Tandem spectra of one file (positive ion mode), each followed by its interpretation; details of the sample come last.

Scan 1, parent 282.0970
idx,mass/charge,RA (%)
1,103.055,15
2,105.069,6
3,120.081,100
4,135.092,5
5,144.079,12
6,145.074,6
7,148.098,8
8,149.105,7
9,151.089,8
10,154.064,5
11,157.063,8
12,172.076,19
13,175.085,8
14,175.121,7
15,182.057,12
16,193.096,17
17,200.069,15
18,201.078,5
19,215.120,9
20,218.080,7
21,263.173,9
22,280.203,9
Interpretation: By mass alone: 120.081 C8H10N+, 105.069 C8H9+, 103.055 C8H7+. Possible markers: 120.081 (phenylalanine immonium). tR 2.9 min.

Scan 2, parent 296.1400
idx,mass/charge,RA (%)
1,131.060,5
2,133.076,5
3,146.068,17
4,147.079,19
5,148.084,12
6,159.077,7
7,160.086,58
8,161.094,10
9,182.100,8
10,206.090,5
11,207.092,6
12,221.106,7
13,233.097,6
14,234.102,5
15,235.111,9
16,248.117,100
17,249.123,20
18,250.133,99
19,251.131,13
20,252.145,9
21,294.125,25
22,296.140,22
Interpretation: Ion C17H18N3O2+, likely [M+H]+ of C17H17N3O2; structure open. Confidence 0.76. tR 3.7 min.
Annotated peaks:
  131.060 = C8H7N2+ loss of C9H11NO2
  133.076 = C8H9N2+ loss of C9H9NO2
  147.079 = C8H9N3+•
  160.086 = C9H10N3+ loss of C8H8O2
  207.092 = C14H11N2+ loss of C3H7NO2
  221.106 = C15H13N2+ loss of C2H5NO2
  234.102 = C15H12N3+ loss of C2H6O2
  248.117 = C16H14N3+ loss of CH4O2
  250.133 = C16H16N3+ loss of CH2O2
  296.140 = precursor

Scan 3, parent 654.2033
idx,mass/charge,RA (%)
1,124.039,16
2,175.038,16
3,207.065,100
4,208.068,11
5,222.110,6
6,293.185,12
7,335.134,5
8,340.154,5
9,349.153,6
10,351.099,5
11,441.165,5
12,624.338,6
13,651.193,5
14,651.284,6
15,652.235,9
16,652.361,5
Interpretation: Tentative composition C29H36NO16+. Confidence 0.80. tR 2.6 min.
Annotated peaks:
  124.039 = C6H6NO2+
  175.038 = C10H7O3+
  207.065 = C11H11O4+
  335.134 = C14H23O9+
  340.154 = C20H22NO4+
  351.099 = C24H15O3+

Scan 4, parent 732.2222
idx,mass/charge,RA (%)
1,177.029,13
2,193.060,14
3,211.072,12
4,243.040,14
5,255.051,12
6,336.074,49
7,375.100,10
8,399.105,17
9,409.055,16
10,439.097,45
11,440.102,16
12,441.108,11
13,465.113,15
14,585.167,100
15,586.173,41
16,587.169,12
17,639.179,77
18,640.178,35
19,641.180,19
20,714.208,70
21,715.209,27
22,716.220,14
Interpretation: Formula candidates: C40H34N3O11+, score 0.12; C33H38N3O16+, score 0.11. Losses from the precursor: H2O to 714.208. tR 3.5 min.

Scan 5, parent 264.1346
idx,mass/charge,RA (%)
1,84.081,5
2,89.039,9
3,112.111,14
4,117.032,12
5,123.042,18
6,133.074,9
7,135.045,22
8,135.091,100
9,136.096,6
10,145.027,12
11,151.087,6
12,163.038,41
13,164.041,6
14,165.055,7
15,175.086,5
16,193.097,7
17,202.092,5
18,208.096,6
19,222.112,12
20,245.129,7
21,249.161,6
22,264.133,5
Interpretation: Formula candidates: C13H18N3O3+, score 0.60. The first would be C13H17N3O3 as [M+H]+. If C13H18N3O3+: fragment formulas: 222.112 C12H16NO3+, 208.096 C11H14NO3+, 193.097 C10H13N2O2+, 175.086 C10H11N2O+, 165.055 C9H9O3+, 163.038 C9H7O3+, 151.087 C8H11N2O+, 145.027 C9H5O2+, 135.091 C8H11N2+, 117.032 C8H5O+, 112.111 C7H14N+, 89.039 C7H5+, 84.081 C5H10N+. Losses from the precursor: C5H7NO3 to 135.091. tR 2.3 min.

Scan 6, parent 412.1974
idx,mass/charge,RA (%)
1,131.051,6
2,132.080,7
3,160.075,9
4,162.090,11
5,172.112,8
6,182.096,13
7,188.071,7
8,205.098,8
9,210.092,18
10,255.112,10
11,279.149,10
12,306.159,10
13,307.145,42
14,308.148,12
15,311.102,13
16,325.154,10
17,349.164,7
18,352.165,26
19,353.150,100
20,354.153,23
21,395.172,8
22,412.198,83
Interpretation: Ion C21H26N5O4+, likely [M+H]+ of C21H25N5O4; structure open. Likely class: Carboxylic acids and derivatives. Confidence 0.81. tR 3.5 min.
Annotated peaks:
  132.080 = C9H10N+
  160.075 = C10H10NO+
  162.090 = C10H12NO+
  172.112 = C12H14N+
  182.096 = C13H12N+
  205.098 = C11H13N2O2+
  210.092 = C14H12NO+
  255.112 = C15H15N2O2+ loss of C6H11N3O2
  279.149 = C18H19N2O+ loss of C3H7N3O3
  306.159 = C19H20N3O+ loss of C2H6N2O3
  311.102 = C17H15N2O4+ loss of C4H11N3
  325.154 = C19H21N2O3+ loss of C2H5N3O
  349.164 = C20H21N4O2+ loss of CH5NO2
  352.165 = C20H22N3O3+ loss of CH4N2O
  353.150 = C20H21N2O4+ loss of CH5N3
  395.172 = C21H23N4O4+ loss of NH3
  412.198 = precursor

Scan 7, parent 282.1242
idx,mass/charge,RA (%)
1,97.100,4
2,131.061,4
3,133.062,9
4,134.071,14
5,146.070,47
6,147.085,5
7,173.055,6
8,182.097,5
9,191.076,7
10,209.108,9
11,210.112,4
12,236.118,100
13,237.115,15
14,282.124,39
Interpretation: Likely 2-(1H-benzimidazol-2-ylamino)-3-phenylpropanoic acid, O=C(O)C(Cc1ccccc1)Nc1nc2ccccc2[nH]1 (C16H15N3O2, [M+H]+). Confidence 0.75. tR 3.4 min.
Annotated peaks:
  131.061 = C8H7N2+ loss of C8H9NO2
  134.071 = C7H8N3+ from *Nc1nc2ccccc2[nH]1
  146.070 = C8H8N3+ loss of C8H8O2
  182.097 = C13H12N+ loss of C3H4N2O2
  209.108 = C14H13N2+ loss of C2H3NO2
  236.118 = C15H14N3+ loss of CH2O2
  282.124 = precursor
Structure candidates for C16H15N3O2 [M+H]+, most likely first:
  2-(1H-benzimidazol-2-ylamino)-3-phenylpropanoic acid, O=C(O)C(Cc1ccccc1)Nc1nc2ccccc2[nH]1 (0.75)
  2-(3-benzyl-2-iminobenzimidazol-1-yl)acetic acid, N=c1n(CC(=O)O)c2ccccc2n1Cc1ccccc1 (0.04)
  not listed (0.21)

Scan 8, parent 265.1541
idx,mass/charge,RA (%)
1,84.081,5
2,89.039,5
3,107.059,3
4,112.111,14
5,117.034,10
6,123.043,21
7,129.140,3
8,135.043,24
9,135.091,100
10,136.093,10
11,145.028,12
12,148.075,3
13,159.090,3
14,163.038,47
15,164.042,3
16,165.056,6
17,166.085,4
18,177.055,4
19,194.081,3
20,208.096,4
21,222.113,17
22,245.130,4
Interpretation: Ion C14H21N2O3+, likely [M+H]+ of C14H20N2O3; structure open. Confidence 0.82. tR 2.3 min.
Annotated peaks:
  84.081 = C5H10N+ loss of C9H11NO3
  112.111 = C7H14N+ loss of C7H7NO3
  117.034 = C8H5O+ loss of C6H16N2O2
  123.043 = C7H7O2+ loss of C7H14N2O
  135.043 = C8H7O2+ loss of C6H14N2O
  135.091 = C8H11N2+ loss of C6H10O3
  145.028 = C9H5O2+ loss of C5H16N2O
  163.038 = C9H7O3+ loss of C5H14N2
  177.055 = C10H9O3+ loss of C4H12N2
  222.113 = C12H16NO3+ loss of C2H5N
Structure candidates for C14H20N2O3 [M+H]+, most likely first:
  N-(5-aminopentyl)-3-(3,4-dihydroxyphenyl)prop-2-enamide, NCCCCCNC(=O)C=Cc1ccc(O)c(O)c1 (in silico) (0.09)
  COc1ccc(C=CC(=O)NCCCCN)cc1O (0.03)
  not listed (0.88)

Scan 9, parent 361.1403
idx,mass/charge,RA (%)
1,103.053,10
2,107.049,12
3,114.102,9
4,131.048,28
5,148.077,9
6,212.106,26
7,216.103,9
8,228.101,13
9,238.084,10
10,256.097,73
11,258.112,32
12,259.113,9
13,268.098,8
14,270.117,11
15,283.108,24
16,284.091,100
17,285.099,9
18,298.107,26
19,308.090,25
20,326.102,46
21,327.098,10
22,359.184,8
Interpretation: Ion C18H21N2O6+, likely [M+H]+ of C18H20N2O6; structure open. Confidence 0.84. tR 2.6 min.
Annotated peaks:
  103.053 = C8H7+
  107.049 = C7H7O+
  131.048 = C9H7O+
  212.106 = C14H14NO+ loss of C4H7NO5
  228.101 = C14H14NO2+ loss of C4H7NO4
  238.084 = C12H14O5+•
  256.097 = C15H14NO3+ loss of C3H7NO3
  258.112 = C15H16NO3+ loss of C3H5NO3
  283.108 = C16H15N2O3+ loss of C2H6O3
  284.091 = C16H14NO4+ loss of C2H7NO2
  298.107 = C17H16NO4+ loss of CH5NO2
  308.090 = C18H14NO4+ loss of 2 H2O + NH3
  326.102 = C18H16NO5+ loss of H2O + NH3
  327.098 = C17H15N2O5+ loss of CH6O

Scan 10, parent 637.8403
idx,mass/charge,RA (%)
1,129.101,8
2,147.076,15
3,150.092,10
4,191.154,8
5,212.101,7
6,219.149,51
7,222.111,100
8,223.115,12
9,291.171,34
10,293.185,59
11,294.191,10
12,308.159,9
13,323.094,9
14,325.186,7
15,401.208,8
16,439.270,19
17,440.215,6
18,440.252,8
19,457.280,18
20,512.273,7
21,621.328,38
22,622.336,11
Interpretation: By mass alone: 147.076 C5H11N2O3+. tR 3.4 min.

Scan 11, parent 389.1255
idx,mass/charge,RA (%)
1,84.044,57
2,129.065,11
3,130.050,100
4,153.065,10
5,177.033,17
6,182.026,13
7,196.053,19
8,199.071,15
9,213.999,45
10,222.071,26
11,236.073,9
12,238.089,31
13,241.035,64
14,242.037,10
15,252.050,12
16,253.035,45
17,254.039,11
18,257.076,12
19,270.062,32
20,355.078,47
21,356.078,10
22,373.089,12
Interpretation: By mass alone: 130.050 C5H8NO3+, 129.065 C5H9N2O2+, 84.044 C4H6NO+. Possible markers: 84.044 (glutamate or glutamine fragment). tR 3.0 min.

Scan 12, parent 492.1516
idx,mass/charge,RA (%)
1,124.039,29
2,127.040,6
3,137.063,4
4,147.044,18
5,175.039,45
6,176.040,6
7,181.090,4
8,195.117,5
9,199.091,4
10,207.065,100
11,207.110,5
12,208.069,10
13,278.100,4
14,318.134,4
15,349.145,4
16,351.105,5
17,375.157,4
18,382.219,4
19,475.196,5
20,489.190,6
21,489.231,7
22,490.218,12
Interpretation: Ion C23H26NO11+, likely [M+H]+ of C23H25NO11; structure open. A better scan would help confirm this. Confidence 0.88. tR 2.9 min.
Annotated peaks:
  124.039 = C6H6NO2+
  147.044 = C9H7O2+
  175.039 = C10H7O3+
  207.065 = C11H11O4+
  351.105 = C17H19O8+ loss of C6H7NO3
Structure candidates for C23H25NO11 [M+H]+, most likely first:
  COc1cc(C=CC(=O)OCC2OC(OC(=O)c3cccnc3)C(O)C(O)C2O)cc(OC)c1O (in silico) (0.17)
  not listed (0.83)

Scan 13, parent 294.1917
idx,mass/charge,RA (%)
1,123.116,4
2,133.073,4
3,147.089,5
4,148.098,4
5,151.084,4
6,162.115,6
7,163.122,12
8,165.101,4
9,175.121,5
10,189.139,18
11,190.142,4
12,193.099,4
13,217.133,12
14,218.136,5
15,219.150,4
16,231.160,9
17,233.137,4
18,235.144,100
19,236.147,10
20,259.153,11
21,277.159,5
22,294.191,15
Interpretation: Formula candidates: C14H24N5O2+, score 0.09. Losses from the precursor: H2O + NH3 to 259.153. By mass alone: 163.122 C10H15N2+. tR 2.7 min.

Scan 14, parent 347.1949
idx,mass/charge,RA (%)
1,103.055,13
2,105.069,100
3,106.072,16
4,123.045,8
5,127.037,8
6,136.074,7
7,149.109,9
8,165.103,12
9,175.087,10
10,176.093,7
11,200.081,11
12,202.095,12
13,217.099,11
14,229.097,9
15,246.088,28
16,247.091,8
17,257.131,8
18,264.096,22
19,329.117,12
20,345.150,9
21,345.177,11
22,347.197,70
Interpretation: By mass alone: 105.069 C8H9+. tR 2.5 min.

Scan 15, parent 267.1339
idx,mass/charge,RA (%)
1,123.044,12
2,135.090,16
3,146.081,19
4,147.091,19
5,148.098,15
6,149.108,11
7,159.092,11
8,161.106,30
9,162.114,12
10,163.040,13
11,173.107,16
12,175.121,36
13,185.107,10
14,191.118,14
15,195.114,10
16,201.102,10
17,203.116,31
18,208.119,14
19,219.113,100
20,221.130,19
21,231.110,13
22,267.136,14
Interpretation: Ion C13H19N2O4+, likely [M+H]+ of C13H18N2O4; structure open. Confidence 0.81. tR 2.7 min.
Annotated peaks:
  123.044 = C7H7O2+ loss of C6H12N2O2
  146.081 = C6H12NO3+ loss of C7H7NO
  147.091 = C9H11N2+ loss of C4H8O4
  148.098 = C9H12N2+•
  149.108 = C9H13N2+ loss of C4H6O4
  159.092 = C10H11N2+ loss of C3H8O4
  161.106 = C10H13N2+ loss of C3H6O4
  162.114 = C10H14N2+•
  173.107 = C11H13N2+ loss of C2H6O4
  185.107 = C12H13N2+ loss of CH6O4
  191.118 = C11H15N2O+ loss of C2H4O3
  201.102 = C12H13N2O+ loss of CH6O3
  203.116 = C12H15N2O+ loss of CH2O2 + H2O
  208.119 = C11H16N2O2+•
  219.113 = C12H15N2O2+ loss of CH4O2
  267.136 = precursor

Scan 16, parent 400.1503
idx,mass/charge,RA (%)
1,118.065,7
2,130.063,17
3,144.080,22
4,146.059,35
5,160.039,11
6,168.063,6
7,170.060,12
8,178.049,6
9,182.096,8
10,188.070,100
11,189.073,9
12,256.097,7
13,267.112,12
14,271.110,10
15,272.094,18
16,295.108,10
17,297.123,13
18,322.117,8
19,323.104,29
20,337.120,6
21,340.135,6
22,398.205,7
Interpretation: Ion C20H22N3O6+, likely [M+H]+ of C20H21N3O6; structure open. Likely class: Carboxylic acids and derivatives. Confidence 0.90. tR 3.3 min.
Annotated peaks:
  118.065 = C8H8N+
  144.080 = C10H10N+
  146.059 = C9H8NO+
  160.039 = C9H6NO2+
  170.060 = C11H8NO+
  178.049 = C9H8NO3+
  182.096 = C13H12N+
  188.070 = C11H10NO2+
  256.097 = C15H14NO3+ loss of C5H8N2O3
  267.112 = C16H15N2O2+ loss of C4H7NO4
  271.110 = C18H13N3+•
  272.094 = C18H12N2O+•
  295.108 = C17H15N2O3+ loss of C3H7NO3
  297.123 = C17H17N2O3+ loss of C3H5NO3
  322.117 = C18H16N3O3+ loss of C2H6O3

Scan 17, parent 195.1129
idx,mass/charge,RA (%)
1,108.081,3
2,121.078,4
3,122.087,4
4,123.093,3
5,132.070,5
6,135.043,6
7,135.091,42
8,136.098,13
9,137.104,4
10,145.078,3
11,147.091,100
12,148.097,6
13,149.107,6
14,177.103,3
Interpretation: Ion C10H15N2O2+, likely [M+H]+ of C10H14N2O2; structure open. Confidence 0.71. tR 2.1 min.
Annotated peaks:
  135.043 = C8H7O2+ loss of C2H8N2
  135.091 = C8H11N2+ loss of C2H4O2
  136.098 = C8H12N2+•
  147.091 = C9H11N2+ loss of CH4O2
  149.107 = C9H13N2+ loss of CH2O2

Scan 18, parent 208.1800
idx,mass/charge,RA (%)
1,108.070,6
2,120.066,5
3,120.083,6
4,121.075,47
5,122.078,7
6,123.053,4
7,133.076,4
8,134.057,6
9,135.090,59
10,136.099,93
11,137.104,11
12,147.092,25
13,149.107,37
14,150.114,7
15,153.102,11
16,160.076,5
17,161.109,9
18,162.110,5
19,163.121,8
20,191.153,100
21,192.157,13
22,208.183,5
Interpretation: Losses from the precursor: NH3 to 191.153, C3H9N to 149.107. By mass alone: 149.107 C9H13N2+. tR 2.6 min.

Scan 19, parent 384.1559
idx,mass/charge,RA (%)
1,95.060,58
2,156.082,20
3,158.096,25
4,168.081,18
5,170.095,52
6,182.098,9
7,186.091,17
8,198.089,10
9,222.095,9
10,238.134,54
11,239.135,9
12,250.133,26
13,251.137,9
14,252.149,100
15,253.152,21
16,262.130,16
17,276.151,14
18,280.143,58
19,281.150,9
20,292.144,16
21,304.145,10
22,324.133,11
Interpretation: Reads as calcium adduct ion (CaC16H28N2O6+). Confidence 0.57. tR 2.2 min.

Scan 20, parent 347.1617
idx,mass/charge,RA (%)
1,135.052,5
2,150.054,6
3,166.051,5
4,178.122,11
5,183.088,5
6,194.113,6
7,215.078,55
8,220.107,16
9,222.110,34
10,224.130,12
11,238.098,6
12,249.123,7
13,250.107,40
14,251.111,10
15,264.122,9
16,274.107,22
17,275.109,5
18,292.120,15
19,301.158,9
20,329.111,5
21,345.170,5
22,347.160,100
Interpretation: Formula candidates: C18H23N2O5+, score 0.36. tR 2.4 min.

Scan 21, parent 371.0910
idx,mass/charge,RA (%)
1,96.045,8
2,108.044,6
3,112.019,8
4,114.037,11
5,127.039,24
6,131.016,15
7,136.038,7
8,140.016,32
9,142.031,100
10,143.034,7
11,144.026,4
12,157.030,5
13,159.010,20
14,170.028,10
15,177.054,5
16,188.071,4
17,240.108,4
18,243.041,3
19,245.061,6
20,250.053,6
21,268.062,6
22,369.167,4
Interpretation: By mass alone: 127.039 C6H7O3+, 108.044 C6H6NO+. tR 2.5 min.

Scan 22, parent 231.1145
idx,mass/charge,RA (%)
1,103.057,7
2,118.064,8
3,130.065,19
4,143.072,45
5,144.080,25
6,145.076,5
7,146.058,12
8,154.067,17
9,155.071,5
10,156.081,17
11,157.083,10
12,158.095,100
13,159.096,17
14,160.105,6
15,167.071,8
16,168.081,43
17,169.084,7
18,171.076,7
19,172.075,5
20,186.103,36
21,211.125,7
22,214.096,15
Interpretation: Likely Tetrahydroharman-3-carboxylic acid, CC1NC(C(=O)O)Cc2c1[nH]c1ccccc21 (C13H14N2O2, [M+H]+). Confidence 0.84. tR 2.4 min.
Annotated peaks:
  118.064 = C8H8N+ loss of C5H7NO2
  130.065 = C9H8N+ indolylmethyl (quinolinium)
  143.072 = C10H9N+•
  144.080 = C10H10N+ loss of C3H5NO2
  156.081 = C11H10N+ loss of C2H5NO2
  158.095 = C11H12N+ loss of C2H3NO2
  172.075 = C11H10NO+ loss of C2H5NO
Structure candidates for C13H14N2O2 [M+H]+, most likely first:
  Tetrahydroharman-3-carboxylic acid, CC1NC(C(=O)O)Cc2c1[nH]c1ccccc21 (0.84)
  not listed (0.16)

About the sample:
Source: Solanum tuberosum
MS platform: maXis
Preparation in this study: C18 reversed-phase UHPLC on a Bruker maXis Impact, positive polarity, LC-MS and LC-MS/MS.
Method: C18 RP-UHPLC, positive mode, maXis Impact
Data set: Food potato 2018
Keywords: Food, potato
MassIVE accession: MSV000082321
